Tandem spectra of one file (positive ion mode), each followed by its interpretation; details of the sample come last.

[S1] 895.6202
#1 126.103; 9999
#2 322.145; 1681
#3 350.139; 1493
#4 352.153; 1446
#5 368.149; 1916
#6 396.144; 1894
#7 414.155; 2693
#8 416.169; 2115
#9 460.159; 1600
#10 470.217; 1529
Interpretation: No annotation. Retention time: 10.9 min.

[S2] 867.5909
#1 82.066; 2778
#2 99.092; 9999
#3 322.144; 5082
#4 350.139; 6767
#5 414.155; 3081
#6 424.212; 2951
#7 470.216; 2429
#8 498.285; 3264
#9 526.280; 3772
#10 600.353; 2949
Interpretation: No confident match or formula. Retention time: 11.0 min.

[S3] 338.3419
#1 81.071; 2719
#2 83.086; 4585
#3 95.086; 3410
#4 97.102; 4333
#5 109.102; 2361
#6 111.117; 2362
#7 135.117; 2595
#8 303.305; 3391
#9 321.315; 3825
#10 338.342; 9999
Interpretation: C22H44NO+; most likely C22H43NO as [M+H]+. No structure assigned. Class: Fatty Acyls. Retention time: 11.0 min.

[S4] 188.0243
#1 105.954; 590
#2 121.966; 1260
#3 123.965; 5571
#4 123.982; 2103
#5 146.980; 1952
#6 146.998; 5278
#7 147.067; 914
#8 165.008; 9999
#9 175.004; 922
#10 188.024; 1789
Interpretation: Likely iron adduct ion: FeC5H12N2O2+. Retention time: 11.0 min.

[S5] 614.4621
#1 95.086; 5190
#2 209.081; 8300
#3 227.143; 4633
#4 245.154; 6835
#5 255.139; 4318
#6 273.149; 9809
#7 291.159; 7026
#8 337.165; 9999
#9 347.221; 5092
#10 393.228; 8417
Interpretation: No confident match or formula. Retention time: 11.0 min.

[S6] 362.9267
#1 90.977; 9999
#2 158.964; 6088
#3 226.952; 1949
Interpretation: Reads as inorganic or metal-containing ion. Retention time: 11.1 min.

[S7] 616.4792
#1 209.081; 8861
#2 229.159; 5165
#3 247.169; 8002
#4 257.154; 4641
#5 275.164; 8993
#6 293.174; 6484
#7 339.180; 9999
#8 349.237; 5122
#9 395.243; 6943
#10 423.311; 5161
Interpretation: Unknown. Retention time: 11.1 min.

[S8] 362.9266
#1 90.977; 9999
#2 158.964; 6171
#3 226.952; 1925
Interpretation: Reads as inorganic or metal-containing ion. Retention time: 11.2 min.

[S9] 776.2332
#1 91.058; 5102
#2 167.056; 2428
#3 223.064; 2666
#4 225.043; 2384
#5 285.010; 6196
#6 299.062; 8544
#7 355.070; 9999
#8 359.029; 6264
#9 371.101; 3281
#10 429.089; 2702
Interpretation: Reads as siloxane background ion. Retention time: 11.2 min.

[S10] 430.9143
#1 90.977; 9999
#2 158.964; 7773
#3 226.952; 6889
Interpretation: Likely salt cluster ion: C6H6O12Na7+. Retention time: 11.2 min.

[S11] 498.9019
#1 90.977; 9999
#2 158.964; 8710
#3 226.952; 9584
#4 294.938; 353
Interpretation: Likely salt cluster ion: C7H3O10F6Na6+. Retention time: 11.2 min.

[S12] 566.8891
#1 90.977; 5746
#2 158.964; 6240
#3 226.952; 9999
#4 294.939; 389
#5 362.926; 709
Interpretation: Reads as inorganic or metal-containing ion. Retention time: 11.2 min.

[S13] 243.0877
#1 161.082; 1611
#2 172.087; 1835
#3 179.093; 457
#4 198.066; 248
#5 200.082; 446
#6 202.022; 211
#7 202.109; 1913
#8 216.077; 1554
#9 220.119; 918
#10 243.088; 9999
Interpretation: Ion formula C12H11N4O2+; adduct and structure open. Class: Pteridines and derivatives. Retention time: 11.2 min.

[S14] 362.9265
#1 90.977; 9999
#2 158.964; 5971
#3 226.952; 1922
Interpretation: Reads as inorganic or metal-containing ion. Retention time: 11.3 min.

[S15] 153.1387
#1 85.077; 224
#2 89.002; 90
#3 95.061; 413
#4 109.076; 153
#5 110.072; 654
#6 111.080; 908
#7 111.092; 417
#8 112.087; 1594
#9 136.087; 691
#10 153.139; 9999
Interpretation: Tentative composition C9H17N2+. The call may need more than this one scan. Retention time: 11.3 min.

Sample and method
Organism: Mus musculus
Mass spectrometer: Q Exactive
Preparation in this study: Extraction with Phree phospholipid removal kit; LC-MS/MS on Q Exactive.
Study design: Non-targeted metabolomics of mouse fecal and plasma samples from a prebiotic (inulin) feeding study.
Treatment: inulin prebiotic
Extract: Phree phospholipid removal kit
Material: plasma
Data set: Plasma and Fecal Samples
